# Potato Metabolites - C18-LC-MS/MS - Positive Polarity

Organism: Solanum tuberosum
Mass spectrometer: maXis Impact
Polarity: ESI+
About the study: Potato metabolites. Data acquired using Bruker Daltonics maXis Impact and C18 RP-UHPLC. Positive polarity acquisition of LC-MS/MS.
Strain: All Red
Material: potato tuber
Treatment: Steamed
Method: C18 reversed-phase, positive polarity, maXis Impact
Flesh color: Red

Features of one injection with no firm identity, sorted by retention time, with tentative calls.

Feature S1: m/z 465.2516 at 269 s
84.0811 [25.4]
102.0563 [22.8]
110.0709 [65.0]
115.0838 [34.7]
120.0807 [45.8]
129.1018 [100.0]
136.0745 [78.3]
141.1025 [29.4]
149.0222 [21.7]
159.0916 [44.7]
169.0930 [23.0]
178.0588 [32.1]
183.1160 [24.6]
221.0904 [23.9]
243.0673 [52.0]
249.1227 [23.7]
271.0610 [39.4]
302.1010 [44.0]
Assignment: Low-mass fragments fit 84.0811 C5H10N+.

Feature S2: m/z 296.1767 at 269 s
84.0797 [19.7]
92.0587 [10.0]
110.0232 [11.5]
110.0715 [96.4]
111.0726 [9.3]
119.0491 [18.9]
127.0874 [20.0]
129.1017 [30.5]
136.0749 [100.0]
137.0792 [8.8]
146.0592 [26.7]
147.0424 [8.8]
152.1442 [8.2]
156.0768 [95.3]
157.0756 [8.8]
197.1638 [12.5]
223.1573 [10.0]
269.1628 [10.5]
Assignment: Low-mass fragments fit 152.1442 C10H18N+, 127.0874 C6H11N2O+, 84.0797 C5H10N+.

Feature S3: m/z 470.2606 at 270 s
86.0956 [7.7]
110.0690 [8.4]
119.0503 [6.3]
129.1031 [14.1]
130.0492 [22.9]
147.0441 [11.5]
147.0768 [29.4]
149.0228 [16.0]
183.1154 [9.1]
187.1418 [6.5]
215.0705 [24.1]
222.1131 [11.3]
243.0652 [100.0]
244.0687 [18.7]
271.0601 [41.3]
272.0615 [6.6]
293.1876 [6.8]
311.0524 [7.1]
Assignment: Low-mass fragments fit 86.0956 C5H12N+.

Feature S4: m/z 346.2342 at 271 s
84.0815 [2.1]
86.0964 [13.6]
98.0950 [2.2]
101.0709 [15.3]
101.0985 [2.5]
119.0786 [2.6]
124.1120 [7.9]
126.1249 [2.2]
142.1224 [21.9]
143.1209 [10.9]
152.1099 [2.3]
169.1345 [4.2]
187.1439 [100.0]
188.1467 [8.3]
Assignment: Tentatively Thr-Leu-Ile, CCC(C)C(NC(=O)C(CC(C)C)NC(=O)C(N)C(C)O)C(=O)O or a related isomer (C16H31N3O5, [M+H]+).
Chance of each structure for C16H31N3O5 [M+H]+: Thr-Ile-Leu, CCC(C)C(NC(=O)C(N)C(C)O)C(=O)NC(CC(C)C)C(=O)O, p=0.10 | Thr-Ile-Ile, CCC(C)C(NC(=O)C(NC(=O)C(N)C(C)O)C(C)CC)C(=O)O, p=0.08 | Thr-Leu-Ile, CCC(C)C(NC(=O)C(CC(C)C)NC(=O)C(N)C(C)O)C(=O)O, p=0.05 | Thr-Leu-Leu, CC(C)CC(NC(=O)C(CC(C)C)NC(=O)C(N)C(C)O)C(=O)O, p=0.04 | not listed, p=0.73
Peak assignments: m/z 86.0964 C5H12N+ | m/z 101.0709 C4H9N2O+ | m/z 124.1120 C8H14N+ | m/z 142.1224 C8H16NO+ | m/z 169.1345 C9H17N2O+ | m/z 187.1439 C9H19N2O2+

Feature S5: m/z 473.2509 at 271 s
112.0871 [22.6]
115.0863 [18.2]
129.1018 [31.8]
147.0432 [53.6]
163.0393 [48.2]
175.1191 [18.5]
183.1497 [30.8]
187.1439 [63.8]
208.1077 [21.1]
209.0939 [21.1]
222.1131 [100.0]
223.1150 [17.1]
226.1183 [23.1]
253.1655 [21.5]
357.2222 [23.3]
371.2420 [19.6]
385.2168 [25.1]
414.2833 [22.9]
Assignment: Low-mass fragments fit 115.0863 C5H11N2O+.

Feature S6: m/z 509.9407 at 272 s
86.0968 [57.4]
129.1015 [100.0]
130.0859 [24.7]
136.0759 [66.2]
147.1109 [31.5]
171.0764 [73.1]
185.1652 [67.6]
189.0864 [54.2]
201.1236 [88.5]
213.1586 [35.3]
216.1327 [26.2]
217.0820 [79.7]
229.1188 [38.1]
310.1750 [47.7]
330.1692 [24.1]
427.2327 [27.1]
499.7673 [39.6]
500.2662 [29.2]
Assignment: Low-mass fragments fit 86.0968 C5H12N+.

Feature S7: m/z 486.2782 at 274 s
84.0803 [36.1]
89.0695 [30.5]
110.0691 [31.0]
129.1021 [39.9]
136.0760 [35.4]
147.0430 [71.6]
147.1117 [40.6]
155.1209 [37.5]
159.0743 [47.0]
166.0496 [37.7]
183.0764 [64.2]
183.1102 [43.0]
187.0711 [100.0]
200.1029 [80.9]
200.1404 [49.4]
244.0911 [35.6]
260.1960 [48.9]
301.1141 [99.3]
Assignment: Low-mass fragments fit 147.1117 C6H15N2O2+, 89.0695 C3H9N2O+, 84.0803 C5H10N+.

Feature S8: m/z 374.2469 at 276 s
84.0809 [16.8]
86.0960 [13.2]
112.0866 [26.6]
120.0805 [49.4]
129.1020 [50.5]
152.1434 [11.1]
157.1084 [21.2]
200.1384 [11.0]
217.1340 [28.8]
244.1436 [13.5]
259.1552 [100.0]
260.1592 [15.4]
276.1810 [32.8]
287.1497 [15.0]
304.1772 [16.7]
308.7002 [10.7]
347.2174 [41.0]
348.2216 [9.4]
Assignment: Low-mass fragments fit 152.1434 C10H18N+, 86.0960 C5H12N+, 84.0809 C5H10N+.
